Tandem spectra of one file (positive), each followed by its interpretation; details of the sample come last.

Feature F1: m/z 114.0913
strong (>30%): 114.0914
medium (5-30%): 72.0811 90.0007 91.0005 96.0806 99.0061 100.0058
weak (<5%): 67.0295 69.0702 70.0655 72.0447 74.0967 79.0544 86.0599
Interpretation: C6H12NO+; most likely C6H11NO as [M+H]+. No structure assigned. It comes off at 398 s.

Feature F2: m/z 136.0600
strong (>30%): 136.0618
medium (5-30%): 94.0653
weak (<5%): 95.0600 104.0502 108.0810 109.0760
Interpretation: Best ion formula, uncertain: C4H10NO4+. This scan alone may not settle the call. It comes off at 399 s.

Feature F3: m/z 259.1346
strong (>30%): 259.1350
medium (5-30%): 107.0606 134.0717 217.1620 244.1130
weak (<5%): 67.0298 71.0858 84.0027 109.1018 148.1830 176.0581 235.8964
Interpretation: Small ions: 109.1018 C8H13+, 71.0858 C5H11+, 67.0298 C3H3N2+. It comes off at 399 s.

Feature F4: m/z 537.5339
strong (>30%): 282.2784 [C18H36NO+]
medium (5-30%): 281.2946 [C18H37N2+] 283.2815 299.3047 [C18H39N2O+] 537.5339 [precursor]
Interpretation: Tentatively N-[2-(hexadecanoylamino)ethyl]hexadecanamide, CCCCCCCCCCCCCCCC(=O)NCCNC(=O)CCCCCCCCCCCCCCC or a related isomer (C34H68N2O2, [M+H]+). Class: Fatty Acyls. It comes off at 402 s.
Possible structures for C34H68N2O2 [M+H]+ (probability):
- 0.68 N-[2-(hexadecanoylamino)ethyl]hexadecanamide, CCCCCCCCCCCCCCCC(=O)NCCNC(=O)CCCCCCCCCCCCCCC
- 0.32 other

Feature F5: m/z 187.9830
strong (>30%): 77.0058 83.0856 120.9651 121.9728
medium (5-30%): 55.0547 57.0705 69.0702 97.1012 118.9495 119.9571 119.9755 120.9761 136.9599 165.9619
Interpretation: Best ion formula, uncertain: C6H6NO2S2+. It comes off at 403 s.

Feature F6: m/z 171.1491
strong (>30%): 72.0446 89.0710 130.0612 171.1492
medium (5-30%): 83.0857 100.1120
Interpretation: C9H19N2O+; most likely C9H18N2O as [M+H]+. No structure assigned. It comes off at 404 s.

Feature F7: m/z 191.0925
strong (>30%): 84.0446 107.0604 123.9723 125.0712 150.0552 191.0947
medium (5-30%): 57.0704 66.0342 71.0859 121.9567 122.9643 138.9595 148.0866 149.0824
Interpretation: Mass differences fit C2H2O to 149.0824, HNCO to 148.0866. Small ions: 148.0866 C8H10N3+, 107.0604 C6H7N2+, 84.0446 C4H6NO+, 71.0859 C5H11+, 66.0342 C4H4N+, 57.0704 C4H9+. Often a marker: 84.0446 (glutamate or glutamine fragment); isomers are possible. It comes off at 405 s.

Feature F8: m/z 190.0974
strong (>30%): 107.0604 [C6H7N2+ (C4H5NO lost)] 125.0710 [C6H9N2O+ (C4H3N lost)] 190.0973 [precursor]
medium (5-30%): 57.0703 [C4H9+] 66.0342 [C4H4N+] 69.0702 [C5H9+] 77.0058 83.0856 84.0446 [C4H6NO+] 97.1012 121.9733 122.9644 123.9724 148.0871 [C8H10N3+ (C2H2O lost)]
Interpretation: C10H12N3O+; most likely C10H11N3O as [M+H]+. No structure assigned. It comes off at 406 s.
Possible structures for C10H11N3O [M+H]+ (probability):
- 0.16 Cc1cc(C)n2c(=O)cc(C)nc2n1 (in silico)
- 0.84 other

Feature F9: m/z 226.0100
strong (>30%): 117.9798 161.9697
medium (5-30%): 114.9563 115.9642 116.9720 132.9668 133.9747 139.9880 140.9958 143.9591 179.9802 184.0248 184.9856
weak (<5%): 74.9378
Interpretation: Likely inorganic or metal-containing ion. It comes off at 407 s.

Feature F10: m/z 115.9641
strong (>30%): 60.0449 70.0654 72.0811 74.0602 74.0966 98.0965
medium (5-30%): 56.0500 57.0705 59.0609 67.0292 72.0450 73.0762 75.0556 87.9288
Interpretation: Not annotated. It comes off at 409 s.

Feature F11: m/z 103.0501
strong (>30%): 60.0448 [C2H6NO+ (HNCO lost)] 61.0401
weak (<5%): 59.0608 [C2H7N2+ (CO2 lost)] 62.9295
Interpretation: [M+H]+ of C3H6N2O2, probably Acetylurea, CC(=O)NC(N)=O. It comes off at 411 s.
Possible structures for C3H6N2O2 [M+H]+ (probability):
- 0.80 Acetylurea, CC(=O)NC(N)=O
- 0.20 other

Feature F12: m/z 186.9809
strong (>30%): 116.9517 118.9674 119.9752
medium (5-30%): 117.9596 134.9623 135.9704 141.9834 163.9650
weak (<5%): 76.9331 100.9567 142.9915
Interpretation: Likely inorganic or metal-containing ion. It comes off at 412 s.

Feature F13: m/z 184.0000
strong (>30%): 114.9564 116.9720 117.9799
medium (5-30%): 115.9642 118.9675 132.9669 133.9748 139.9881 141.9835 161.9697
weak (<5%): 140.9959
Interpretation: Likely inorganic or metal-containing ion. It comes off at 416 s.

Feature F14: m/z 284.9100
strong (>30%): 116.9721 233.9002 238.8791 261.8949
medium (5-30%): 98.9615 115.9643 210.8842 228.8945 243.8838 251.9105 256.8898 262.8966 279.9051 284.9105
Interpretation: Likely inorganic or metal-containing ion. It comes off at 417 s.

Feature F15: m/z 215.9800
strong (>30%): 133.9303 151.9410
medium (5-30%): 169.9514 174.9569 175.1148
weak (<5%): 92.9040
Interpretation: Likely inorganic or metal-containing ion. It comes off at 417 s.

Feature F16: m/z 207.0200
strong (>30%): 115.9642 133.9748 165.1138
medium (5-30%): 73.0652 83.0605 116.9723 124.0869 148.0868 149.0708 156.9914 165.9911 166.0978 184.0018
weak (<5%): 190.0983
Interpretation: No annotation. It comes off at 417 s.

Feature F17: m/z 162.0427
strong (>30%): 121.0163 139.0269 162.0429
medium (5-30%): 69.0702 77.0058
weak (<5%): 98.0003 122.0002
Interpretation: Likely calcium adduct ion: CaC2H10N4O2+. It comes off at 418 s.

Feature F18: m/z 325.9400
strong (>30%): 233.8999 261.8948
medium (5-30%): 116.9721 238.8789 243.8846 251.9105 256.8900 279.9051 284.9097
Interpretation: Likely inorganic or metal-containing ion. It comes off at 419 s.

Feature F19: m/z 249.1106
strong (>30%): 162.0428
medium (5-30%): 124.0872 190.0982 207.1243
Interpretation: Tentative formulas, best first: C8H18N4O3P+ (score 0.12, explains 84%). It comes off at 419 s.

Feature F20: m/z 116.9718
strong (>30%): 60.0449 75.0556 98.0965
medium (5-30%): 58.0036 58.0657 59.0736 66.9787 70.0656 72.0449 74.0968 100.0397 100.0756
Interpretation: Not annotated. It comes off at 420 s.

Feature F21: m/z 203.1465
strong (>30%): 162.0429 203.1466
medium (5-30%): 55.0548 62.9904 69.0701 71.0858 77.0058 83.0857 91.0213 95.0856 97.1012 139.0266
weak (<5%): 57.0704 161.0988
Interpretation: Best ion formula, uncertain: C11H23OS+. It comes off at 420 s.

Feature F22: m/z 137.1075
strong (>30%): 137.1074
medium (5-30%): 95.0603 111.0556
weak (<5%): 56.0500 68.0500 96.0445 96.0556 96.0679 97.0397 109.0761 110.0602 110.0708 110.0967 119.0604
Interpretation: Composition C8H13N2+; not identified further. It comes off at 421 s.

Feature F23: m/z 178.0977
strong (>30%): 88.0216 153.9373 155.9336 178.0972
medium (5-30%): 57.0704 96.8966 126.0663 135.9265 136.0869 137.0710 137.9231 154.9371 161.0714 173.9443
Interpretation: Best ion formula, uncertain: C9H12N3O+. It comes off at 421 s.

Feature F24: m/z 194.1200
strong (>30%): 135.0446 [C8H7O2+ (C3H9N lost)] 194.1167 [precursor]
medium (5-30%): 58.0657 [C3H8N+] 89.0598 124.0873 126.0668 135.0552 135.0922 136.0875 [C9H12O+•] 152.0821 176.0827 [C11H12O2+•]
weak (<5%): 149.0605 [C9H9O2+ (C2H7N lost)] 151.0870 153.0659
Interpretation: C11H16NO2+; most likely C11H15NO2 as [M+H]+. No structure assigned. It comes off at 422 s.

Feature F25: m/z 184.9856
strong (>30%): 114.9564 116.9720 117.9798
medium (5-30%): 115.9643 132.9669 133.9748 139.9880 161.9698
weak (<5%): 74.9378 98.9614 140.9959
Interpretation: Likely inorganic or metal-containing ion. It comes off at 423 s.

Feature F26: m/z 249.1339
strong (>30%): 124.0871 [C6H10N3+] 162.0430 [C8H6N2O2+•]
medium (5-30%): 125.0713 [C6H9N2O+] 148.0868 [C8H10N3+] 166.0983 [C8H12N3O+ (C4H5NO lost)] 190.0980 [C10H12N3O+ (C2H5NO lost)] 207.1249 [C10H15N4O+ (C2H2O lost)] 249.1335 [precursor]
Interpretation: Best ion formula, uncertain: C12H17N4O2+. This ion alone may not settle the call. It comes off at 423 s.

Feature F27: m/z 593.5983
strong (>30%): 310.3098 [C20H40NO+]
medium (5-30%): 309.3262 [C20H41N2+] 311.3137 327.3370 [C20H43N2O+]
weak (<5%): 593.6005 [precursor]
Interpretation: [M+H]+ of C38H76N2O2; probably CCCCCCCCCCCCCCCCCC(=O)NCCNC(=O)CCCCCCCCCCCCCCCCC or a near isomer. Class: Fatty Acyls. It comes off at 423 s.
Possible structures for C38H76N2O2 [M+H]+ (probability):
- 0.75 CCCCCCCCCCCCCCCCCC(=O)NCCNC(=O)CCCCCCCCCCCCCCCCC
- 0.25 other

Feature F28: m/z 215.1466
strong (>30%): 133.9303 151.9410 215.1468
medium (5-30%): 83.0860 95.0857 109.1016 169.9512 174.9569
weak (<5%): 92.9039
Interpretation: Best ion formula, uncertain: C12H23OS+. The call may need more than this one scan. Much of the strong signal is not assigned to this ion. It comes off at 424 s.

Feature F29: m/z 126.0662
strong (>30%): 126.0663 [precursor]
medium (5-30%): 84.0446 [C4H6NO+ (CH2N2 lost)]
weak (<5%): 59.0608 [C2H7N2+ (C3HNO lost)] 85.0286 85.0398 [C3H5N2O+ (C2H3N lost)] 85.0477 102.9560 107.0607
Interpretation: Tentatively 2-amino-4-hydroxy-6-methylpyrimidine, Cc1cc(O)nc(N)n1 (C5H7N3O, [M+H]+). Class: Diazines. It comes off at 424 s.
Possible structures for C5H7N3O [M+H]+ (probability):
- 0.69 2-amino-4-hydroxy-6-methylpyrimidine, Cc1cc(O)nc(N)n1
- 0.31 other

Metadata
Source given for the study: environmental samples
Mass spectrometer: Q Exactive
Preparation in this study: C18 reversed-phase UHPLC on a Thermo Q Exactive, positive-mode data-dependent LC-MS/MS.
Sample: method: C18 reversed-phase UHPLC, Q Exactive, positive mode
Title: EMP 500 Metabolomics
Keywords: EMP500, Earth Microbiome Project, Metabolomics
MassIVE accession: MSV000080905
